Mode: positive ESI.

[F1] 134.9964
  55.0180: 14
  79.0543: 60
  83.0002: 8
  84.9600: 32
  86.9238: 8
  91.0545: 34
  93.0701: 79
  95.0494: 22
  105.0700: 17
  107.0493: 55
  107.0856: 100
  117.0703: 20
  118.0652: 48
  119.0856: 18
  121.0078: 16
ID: Likely inorganic or metal-containing ion. This scan alone may not settle the call. Eluted at 4.0 min.

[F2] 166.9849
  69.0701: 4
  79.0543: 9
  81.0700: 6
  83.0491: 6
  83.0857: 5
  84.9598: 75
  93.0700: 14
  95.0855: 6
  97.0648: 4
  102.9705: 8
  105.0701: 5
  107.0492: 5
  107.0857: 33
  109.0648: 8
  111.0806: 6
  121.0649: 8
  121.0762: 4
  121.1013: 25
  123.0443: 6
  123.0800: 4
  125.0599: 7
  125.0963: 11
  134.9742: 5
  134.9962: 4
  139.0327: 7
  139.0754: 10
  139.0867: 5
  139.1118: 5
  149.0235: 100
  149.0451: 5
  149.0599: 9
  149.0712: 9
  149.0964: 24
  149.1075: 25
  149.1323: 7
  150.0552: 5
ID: No confident formula. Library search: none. Eluted at 4.0 min.

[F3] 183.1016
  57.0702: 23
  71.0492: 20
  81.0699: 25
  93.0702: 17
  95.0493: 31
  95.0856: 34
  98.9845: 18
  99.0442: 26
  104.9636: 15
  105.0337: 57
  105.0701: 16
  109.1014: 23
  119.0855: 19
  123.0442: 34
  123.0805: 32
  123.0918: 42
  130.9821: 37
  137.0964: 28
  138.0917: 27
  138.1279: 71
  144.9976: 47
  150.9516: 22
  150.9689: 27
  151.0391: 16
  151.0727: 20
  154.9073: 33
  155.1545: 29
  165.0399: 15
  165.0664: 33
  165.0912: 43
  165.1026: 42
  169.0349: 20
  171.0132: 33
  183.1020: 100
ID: Ion C10H15O3+, likely [M+H]+ of C10H14O3; structure open. Eluted at 4.0 min.

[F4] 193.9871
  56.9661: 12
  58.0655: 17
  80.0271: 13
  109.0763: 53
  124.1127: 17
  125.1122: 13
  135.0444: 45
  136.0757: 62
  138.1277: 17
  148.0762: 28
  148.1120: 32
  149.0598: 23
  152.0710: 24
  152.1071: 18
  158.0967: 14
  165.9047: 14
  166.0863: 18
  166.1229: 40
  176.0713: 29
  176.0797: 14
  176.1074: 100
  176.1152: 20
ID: No confident formula. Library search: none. Eluted at 4.0 min.

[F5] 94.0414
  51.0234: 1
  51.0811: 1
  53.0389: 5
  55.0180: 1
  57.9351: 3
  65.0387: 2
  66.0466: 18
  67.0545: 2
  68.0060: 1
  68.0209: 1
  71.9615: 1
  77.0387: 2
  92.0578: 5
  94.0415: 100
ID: Neutral losses: CO to 66.0466. Small ions: 77.0387 C6H5+, 65.0387 C5H5+, 55.0180 C3H3O+, 53.0389 C4H5+, 51.0234 C4H3+. No confident formula. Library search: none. Eluted at 4.0 min.

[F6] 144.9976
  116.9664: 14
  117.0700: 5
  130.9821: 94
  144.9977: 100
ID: Likely inorganic or metal-containing ion. Eluted at 4.0 min.

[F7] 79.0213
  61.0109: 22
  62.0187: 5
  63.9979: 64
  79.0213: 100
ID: [M+H]+ of C2H6OS: Dimethyl sulfoxide, C[S+](C)[O-]. Eluted at 4.0 min.
Ranked candidates for C2H6OS [M+H]+: Dimethyl sulfoxide, C[S+](C)[O-] (0.90); none of these (0.10)
Peaks: 61.0109 C2H5S+ loss of H2O; 79.0213 C2H7OS+ precursor

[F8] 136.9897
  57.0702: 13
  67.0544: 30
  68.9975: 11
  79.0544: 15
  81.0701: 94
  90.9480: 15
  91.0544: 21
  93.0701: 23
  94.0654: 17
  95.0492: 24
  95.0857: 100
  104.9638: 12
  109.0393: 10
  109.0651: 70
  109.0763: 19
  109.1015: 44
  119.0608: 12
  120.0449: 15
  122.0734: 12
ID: Neutral losses: CH4O to 104.9638, C2H6O to 90.9480. No confident formula. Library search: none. Eluted at 4.0 min.

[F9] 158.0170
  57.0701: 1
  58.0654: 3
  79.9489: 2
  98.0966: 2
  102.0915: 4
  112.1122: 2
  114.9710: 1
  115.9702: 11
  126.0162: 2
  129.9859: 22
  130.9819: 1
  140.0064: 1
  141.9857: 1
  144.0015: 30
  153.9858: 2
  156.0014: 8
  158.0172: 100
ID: Likely metal adduct ion. Eluted at 4.0 min.

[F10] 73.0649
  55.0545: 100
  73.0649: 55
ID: Ion C4H9O+, likely [M+H]+ of C4H8O; structure open. Eluted at 4.0 min.
Ranked candidates for C4H8O [M+H]+: Butanone, CCC(C)=O (0.47); 2-methylpropanal, CC(C)C=O (0.11); none of these (0.42)
Peaks: 55.0545 C4H7+ loss of H2O; 73.0649 C4H9O+ precursor

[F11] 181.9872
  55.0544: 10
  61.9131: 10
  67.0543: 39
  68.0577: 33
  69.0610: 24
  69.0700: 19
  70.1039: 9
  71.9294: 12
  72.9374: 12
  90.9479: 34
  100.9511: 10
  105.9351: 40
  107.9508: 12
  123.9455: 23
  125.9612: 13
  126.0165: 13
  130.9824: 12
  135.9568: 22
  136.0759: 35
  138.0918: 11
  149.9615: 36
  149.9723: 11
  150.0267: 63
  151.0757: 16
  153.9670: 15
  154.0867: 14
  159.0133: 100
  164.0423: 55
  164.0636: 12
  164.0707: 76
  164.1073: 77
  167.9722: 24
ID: Likely inorganic or metal-containing ion. This scan alone may not settle the call. Eluted at 4.0 min.

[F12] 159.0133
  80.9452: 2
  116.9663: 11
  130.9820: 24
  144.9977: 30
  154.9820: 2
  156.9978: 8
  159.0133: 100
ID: Likely inorganic or metal-containing ion. This scan alone may not settle the call. Eluted at 4.0 min.

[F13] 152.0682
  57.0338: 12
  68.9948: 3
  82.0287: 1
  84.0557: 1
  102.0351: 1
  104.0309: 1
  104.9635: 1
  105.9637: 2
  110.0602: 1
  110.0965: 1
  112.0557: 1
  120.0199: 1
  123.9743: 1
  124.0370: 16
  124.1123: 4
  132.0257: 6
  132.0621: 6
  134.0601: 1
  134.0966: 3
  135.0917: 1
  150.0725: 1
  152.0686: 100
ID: Ion formula probably C6H11NNaO2+. Another ion of the same compound would help confirm this. Eluted at 4.1 min.
Peaks: 57.0338 C3H5O+ loss of C3H6NNaO; 68.9948 CH2NaO2+ loss of C5H9N; 82.0287 C4H4NO+ loss of C2H7NaO; 110.0602 C6H8NO+ loss of H3NaO; 124.0370 C4H7NNaO2+ loss of C2H4; 152.0686 C6H11NNaO2+ precursor

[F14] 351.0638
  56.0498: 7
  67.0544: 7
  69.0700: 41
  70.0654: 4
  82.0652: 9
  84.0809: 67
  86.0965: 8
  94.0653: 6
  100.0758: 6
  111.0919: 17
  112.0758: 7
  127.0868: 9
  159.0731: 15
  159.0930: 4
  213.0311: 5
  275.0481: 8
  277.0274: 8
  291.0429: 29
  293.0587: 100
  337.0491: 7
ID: Neutral losses: C2H4O2 to 291.0429. Small ions: 127.0868 C6H11N2O+, 112.0758 C6H10NO+, 111.0919 C6H11N2+, 100.0758 C5H10NO+, 94.0653 C6H8N+, 86.0965 C5H12N+, 84.0809 C5H10N+, 82.0652 C5H8N+, 69.0700 C5H9+, 67.0544 C5H7+, 56.0498 C3H6N+. Commonly read as 84.0809 (lysine or pipecolate immonium), though other structures fit. Ranked ion formulas (unconfirmed): C15H15N2O6S+ (score 0.12, explains 92%). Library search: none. Eluted at 4.1 min.

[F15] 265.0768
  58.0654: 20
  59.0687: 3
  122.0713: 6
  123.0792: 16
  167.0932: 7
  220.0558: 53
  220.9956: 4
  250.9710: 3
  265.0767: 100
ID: Tentatively N(6)-trifluoroacetyl-lysine, NC(CCCCNC(=O)C(F)(F)F)C(=O)O (C8H13F3N2O3, [M+Na]+). Another ion of the same compound would help confirm this. Eluted at 4.1 min.
Peaks: 58.0654 C3H8N+; 123.0792 C6H12NaO+; 220.0558 C7H10F3NNaO2+ loss of CH3NO; 265.0767 C8H13F3N2NaO3+ precursor

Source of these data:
Mass spectrometer: Q Exactive HF
Material: river surface water
Extract: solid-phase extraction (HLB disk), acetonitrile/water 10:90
Method: LC-HRMS Q Exactive HF, positive mode
Setting: river, Luxembourg monitoring
Study: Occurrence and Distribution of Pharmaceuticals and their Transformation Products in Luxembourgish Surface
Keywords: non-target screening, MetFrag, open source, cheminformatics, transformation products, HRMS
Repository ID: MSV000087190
